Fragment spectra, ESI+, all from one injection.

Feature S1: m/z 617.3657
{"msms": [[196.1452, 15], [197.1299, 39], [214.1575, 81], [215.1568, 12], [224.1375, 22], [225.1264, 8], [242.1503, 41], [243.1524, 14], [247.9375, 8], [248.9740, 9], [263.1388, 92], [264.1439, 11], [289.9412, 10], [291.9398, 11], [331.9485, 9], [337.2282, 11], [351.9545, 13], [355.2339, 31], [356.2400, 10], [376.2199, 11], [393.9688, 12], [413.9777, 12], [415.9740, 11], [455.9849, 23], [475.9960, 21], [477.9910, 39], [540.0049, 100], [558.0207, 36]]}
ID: Ion C31H49N6O7+, likely [M+H]+ of C31H48N6O7; structure open. Observed at 230 s.
Fragment ions: m/z 196.1452 C10H18N3O+; m/z 197.1299 C10H17N2O2+; m/z 215.1568 C14H19N2+; m/z 224.1375 C6H18N5O4+; m/z 242.1503 C11H20N3O3+; m/z 337.2282 C22H29N2O+; m/z 376.2199 C15H30N5O6+

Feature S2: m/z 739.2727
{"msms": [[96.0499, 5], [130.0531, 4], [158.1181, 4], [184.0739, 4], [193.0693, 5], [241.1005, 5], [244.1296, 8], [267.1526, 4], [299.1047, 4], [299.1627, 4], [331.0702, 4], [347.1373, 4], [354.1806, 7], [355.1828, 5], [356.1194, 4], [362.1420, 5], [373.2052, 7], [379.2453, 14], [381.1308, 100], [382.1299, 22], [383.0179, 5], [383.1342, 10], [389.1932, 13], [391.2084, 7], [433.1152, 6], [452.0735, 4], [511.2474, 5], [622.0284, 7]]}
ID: Ion formula probably C40H44NaO12+. Observed at 250 s.
Fragment ions: m/z 299.1047 C19H16NaO2+; m/z 299.1627 C17H24NaO3+; m/z 347.1373 C15H23O9+; m/z 373.2052 C22H29O5+; m/z 382.1299 C18H22O9+•; m/z 391.2084 C29H27O+

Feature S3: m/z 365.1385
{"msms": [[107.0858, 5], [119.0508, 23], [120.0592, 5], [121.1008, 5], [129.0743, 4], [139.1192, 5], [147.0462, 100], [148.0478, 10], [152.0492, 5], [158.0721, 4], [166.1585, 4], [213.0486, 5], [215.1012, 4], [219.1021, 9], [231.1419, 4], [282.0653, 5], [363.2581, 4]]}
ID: By mass alone: 107.0858 C8H11+. Observed at 291 s.

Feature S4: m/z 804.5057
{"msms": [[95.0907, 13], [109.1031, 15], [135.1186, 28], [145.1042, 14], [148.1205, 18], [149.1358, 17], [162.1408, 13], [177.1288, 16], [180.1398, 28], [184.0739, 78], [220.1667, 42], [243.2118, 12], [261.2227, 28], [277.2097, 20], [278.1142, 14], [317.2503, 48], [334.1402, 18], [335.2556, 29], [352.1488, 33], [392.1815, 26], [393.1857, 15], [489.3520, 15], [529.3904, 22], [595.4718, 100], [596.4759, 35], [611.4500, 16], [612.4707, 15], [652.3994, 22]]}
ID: By mass alone: 135.1186 C10H15+. Observed at 415 s.

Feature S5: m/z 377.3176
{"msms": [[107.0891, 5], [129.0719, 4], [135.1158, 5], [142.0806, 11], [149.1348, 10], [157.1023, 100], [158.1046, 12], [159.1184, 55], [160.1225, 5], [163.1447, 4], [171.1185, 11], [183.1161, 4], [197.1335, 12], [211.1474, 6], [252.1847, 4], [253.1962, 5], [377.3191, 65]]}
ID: Ion formula probably C23H46KO+. This ion alone may not settle the call. Observed at 430 s.

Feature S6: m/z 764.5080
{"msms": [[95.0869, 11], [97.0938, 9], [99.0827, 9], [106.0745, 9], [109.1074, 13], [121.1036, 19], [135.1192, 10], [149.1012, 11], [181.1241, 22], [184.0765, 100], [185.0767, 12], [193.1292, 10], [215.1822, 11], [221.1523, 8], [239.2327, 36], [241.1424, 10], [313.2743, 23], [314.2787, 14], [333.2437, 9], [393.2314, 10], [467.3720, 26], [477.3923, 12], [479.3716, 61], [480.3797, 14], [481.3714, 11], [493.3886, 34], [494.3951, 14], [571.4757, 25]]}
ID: By mass alone: 95.0869 C7H11+. Observed at 448 s.

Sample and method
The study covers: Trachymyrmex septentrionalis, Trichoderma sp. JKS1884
Instrument: maXis
Treatment: untreated (dry)
Time: day 4
Extract: dichloromethane:methanol 2:1
Material: fungus garden
Dataset: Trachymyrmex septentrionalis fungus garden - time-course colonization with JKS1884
